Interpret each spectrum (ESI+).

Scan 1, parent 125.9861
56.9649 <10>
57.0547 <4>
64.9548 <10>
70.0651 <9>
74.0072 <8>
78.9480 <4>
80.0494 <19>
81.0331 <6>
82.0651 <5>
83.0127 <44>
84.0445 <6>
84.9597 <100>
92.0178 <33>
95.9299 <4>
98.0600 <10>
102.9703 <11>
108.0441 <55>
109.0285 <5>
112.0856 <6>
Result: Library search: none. Formula: undetermined. Elutes at 2.8 min.

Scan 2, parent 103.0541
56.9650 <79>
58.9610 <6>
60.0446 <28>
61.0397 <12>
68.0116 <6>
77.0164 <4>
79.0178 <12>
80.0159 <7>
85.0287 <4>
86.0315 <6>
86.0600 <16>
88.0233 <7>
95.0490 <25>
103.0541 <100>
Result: Tentative composition C8H7+. This spectrum alone may not be enough to confirm it. Some main peaks are unassigned, so the spectrum may be mixed. Elutes at 2.9 min.

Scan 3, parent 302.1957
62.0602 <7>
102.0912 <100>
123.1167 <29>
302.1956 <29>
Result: [M+H]+ of C15H27NO5; best candidate, uncertain: CC1(C)CC(OC(=O)CCC(=O)O)CC(C)(C)N1CCO. Elutes at 2.9 min.
Structure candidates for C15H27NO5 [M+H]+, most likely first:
- 0.65 CC1(C)CC(OC(=O)CCC(=O)O)CC(C)(C)N1CCO
- 0.05 CC1(C)CC(O)CC(C)(C)N1CCOC(=O)CCC(=O)O
- 0.04 CCON1C(C)(C)CC(OC(=O)CCC(=O)O)CC1(C)C
- 0.03 CC(O)N1C(C)(C)CC(OC(=O)CCC(=O)O)CC1(C)C
- 0.23 other
Assigned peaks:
- 62.0602 = C2H8NO+
- 102.0912 = C5H12NO+
- 123.1167 = C9H15+
- 302.1956 = C15H28NO5+ precursor

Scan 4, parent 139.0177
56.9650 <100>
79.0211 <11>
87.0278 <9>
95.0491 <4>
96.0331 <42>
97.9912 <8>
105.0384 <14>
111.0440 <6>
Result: Reads as metal adduct ion. Elutes at 2.9 min.

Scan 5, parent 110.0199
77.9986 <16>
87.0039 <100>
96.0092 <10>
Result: Probably not a sample metabolite as such: magnesium adduct ion, MgC2H4N3O+. This scan alone may not settle the call. Elutes at 3.0 min.

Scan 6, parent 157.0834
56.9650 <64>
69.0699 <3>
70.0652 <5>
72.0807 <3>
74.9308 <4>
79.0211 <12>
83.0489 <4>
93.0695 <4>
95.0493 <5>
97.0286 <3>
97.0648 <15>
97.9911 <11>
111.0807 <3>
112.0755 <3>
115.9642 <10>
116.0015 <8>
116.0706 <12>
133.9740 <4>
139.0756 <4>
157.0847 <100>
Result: The ion is C6H14NaO3+. This ion alone may not settle the call. Elutes at 3.0 min.

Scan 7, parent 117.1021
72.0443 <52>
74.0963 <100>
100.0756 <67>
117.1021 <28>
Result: Likely 1,1-diethylurea, CCN(CC)C(N)=O (C5H12N2O, [M+H]+). Elutes at 3.1 min.
Structure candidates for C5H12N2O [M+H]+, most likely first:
- 0.75 1,1-diethylurea, CCN(CC)C(N)=O
- 0.25 other
Assigned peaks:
- 72.0443 = C3H6NO+
- 74.0963 = C4H12N+
- 100.0756 = C5H10NO+
- 117.1021 = C5H13N2O+ precursor

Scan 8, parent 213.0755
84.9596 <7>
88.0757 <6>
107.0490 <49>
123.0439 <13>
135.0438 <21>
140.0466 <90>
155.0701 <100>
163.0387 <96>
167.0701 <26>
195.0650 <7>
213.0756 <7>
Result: [M+H]+ of C10H12O5; a weak lead is Danielone, COc1cc(C(=O)CO)cc(OC)c1O or something close to it. Elutes at 3.4 min.
Structure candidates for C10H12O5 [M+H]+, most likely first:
- 0.44 Danielone, COc1cc(C(=O)CO)cc(OC)c1O
- 0.56 other
Assigned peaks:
- 107.0490 = C7H7O+
- 123.0439 = C7H7O2+
- 135.0438 = C8H7O2+
- 140.0466 = C7H8O3+•
- 155.0701 = C8H11O3+
- 163.0387 = C9H7O3+
- 167.0701 = C9H11O3+
- 195.0650 = C10H11O4+
- 213.0756 = C10H13O5+ precursor

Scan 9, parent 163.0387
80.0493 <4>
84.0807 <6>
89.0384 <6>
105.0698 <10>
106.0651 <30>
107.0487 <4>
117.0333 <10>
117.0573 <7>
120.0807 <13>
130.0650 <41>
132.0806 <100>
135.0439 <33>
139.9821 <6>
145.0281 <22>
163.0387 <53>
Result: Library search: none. Formula: undetermined. Precursor loses H2O to 145.0281, CO to 135.0439, CH2O2 to 117.0333. By mass alone: 89.0384 C7H5+, 84.0807 C5H10N+. Elutes at 3.4 min.

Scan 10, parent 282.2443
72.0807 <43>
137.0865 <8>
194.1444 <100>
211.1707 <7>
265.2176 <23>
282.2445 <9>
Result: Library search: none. Formula: undetermined. Precursor loses NH3 to 265.2176. By mass alone: 72.0807 C4H10N+. Elutes at 3.4 min.

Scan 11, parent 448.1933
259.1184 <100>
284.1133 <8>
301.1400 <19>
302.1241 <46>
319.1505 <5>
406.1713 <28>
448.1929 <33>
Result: [M+H]+ of C19H25N7O6; best candidate, uncertain: NC1=NC2NCC(CNc3ccc(C(=O)NC(CCC(=O)O)C(=O)O)cc3)NC2C(=O)N1. Elutes at 3.4 min.
Structure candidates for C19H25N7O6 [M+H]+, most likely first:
- 0.60 NC1=NC2NCC(CNc3ccc(C(=O)NC(CCC(=O)O)C(=O)O)cc3)NC2C(=O)N1
- 0.40 other
Assigned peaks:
- 259.1184 = C13H15N4O2+
- 301.1400 = C14H17N6O2+
- 302.1241 = C14H16N5O3+
- 319.1505 = C14H19N6O3+
- 406.1713 = C18H24N5O6+
- 448.1929 = C19H26N7O6+ precursor

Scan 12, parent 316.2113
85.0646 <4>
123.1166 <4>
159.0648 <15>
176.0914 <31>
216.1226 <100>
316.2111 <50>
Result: [M+H]+ of C16H29NO5; best candidate, uncertain: COC(=O)CCC(=O)OCCN1C(C)(C)CC(O)CC1(C)C. Elutes at 3.4 min.
Structure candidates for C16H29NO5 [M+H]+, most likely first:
- 0.66 COC(=O)CCC(=O)OCCN1C(C)(C)CC(O)CC1(C)C
- 0.06 C=C(CC(=O)OC)OOCCN1C(C)(C)CC(O)CC1(C)C
- 0.03 COC(=O)CCC(=O)OCCN1C(C)(C)CCC(O)C1(C)C
- 0.25 other
Assigned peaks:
- 85.0646 = C5H9O+
- 123.1166 = C9H15+
- 159.0648 = C7H11O4+
- 176.0914 = C7H14NO4+
- 216.1226 = C10H18NO4+
- 316.2111 = C16H30NO5+ precursor

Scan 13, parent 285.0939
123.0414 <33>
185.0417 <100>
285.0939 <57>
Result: Tentative composition C11H18NaO7+. Elutes at 3.4 min.
Assigned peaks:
- 123.0414 = C5H8NaO2+
- 185.0417 = C6H10NaO5+
- 285.0939 = C11H18NaO7+ precursor

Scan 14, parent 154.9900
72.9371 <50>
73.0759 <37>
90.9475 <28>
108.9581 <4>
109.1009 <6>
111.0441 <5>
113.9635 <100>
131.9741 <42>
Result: Reads as inorganic or metal-containing ion. Elutes at 3.5 min.

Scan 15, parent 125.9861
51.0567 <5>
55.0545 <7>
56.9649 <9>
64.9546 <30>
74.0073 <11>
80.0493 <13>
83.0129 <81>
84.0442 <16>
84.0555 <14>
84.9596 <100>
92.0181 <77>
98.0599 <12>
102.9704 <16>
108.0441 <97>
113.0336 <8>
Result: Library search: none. Formula: undetermined. Elutes at 3.5 min.

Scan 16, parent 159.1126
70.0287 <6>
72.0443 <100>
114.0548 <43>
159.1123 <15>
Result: [M+H]+ of C7H14N2O2; best candidate, uncertain: N,N-dimethylmorpholine-4-carboxamide, CN(C)C(=O)N1CCOCC1. Elutes at 3.5 min.
Structure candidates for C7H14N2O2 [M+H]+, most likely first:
- 0.63 N,N-dimethylmorpholine-4-carboxamide, CN(C)C(=O)N1CCOCC1
- 0.37 other
Assigned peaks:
- 70.0287 = C3H4NO+
- 72.0443 = C3H6NO+
- 114.0548 = C5H8NO2+
- 159.1123 = C7H15N2O2+ precursor

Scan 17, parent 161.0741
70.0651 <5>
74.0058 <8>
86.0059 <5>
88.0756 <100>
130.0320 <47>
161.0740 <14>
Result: Likely N-methylmorpholine-4-carbothioamide, CNC(=S)N1CCOCC1 (C6H12N2OS, [M+H]+). Elutes at 3.5 min.
Structure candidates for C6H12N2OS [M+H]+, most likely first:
- 0.72 N-methylmorpholine-4-carbothioamide, CNC(=S)N1CCOCC1
- 0.28 other
Assigned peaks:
- 70.0651 = C4H8N+
- 74.0058 = C2H4NS+
- 86.0059 = C3H4NS+
- 88.0756 = C4H10NO+ (*N1CCOCC1)
- 130.0320 = C5H8NOS+
- 161.0740 = C6H13N2OS+ precursor

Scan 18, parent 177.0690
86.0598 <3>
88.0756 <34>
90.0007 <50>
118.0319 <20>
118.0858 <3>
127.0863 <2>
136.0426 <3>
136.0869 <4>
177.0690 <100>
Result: C6H13N2O2S+; most likely C6H12N2O2S as [M+H]+. No structure assigned. Elutes at 3.5 min.
Assigned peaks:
- 86.0598 = C4H8NO+
- 88.0756 = C4H10NO+
- 90.0007 = C2H4NOS+
- 118.0319 = C4H8NOS+
- 118.0858 = C5H12NO2+
- 127.0863 = C6H11N2O+
- 136.0426 = C4H10NO2S+
- 177.0690 = C6H13N2O2S+ precursor

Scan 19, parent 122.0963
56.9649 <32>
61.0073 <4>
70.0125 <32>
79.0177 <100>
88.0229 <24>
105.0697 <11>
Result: Tentative composition C8H12N+. This spectrum alone may not be enough to confirm it. Some main peaks are unassigned, so the spectrum may be mixed. Elutes at 3.5 min.

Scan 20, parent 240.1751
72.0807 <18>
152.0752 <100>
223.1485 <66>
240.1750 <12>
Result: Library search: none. Formula: undetermined. Precursor loses NH3 to 223.1485. Elutes at 3.6 min.

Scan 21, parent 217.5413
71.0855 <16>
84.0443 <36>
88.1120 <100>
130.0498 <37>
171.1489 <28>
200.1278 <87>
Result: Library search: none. Formula: undetermined. Elutes at 3.6 min.

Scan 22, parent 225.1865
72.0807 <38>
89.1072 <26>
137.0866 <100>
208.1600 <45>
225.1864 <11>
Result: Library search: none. Formula: undetermined. Precursor loses NH3 to 208.1600. Elutes at 3.7 min.

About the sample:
Organism: Nicotiana benthamiana
MS platform: Q Exactive
Sample metadata: genotype: transient expression of PmSPS1, KOMT1 and CYP719A26; treatment: fed cinnamic acid-d6
Title: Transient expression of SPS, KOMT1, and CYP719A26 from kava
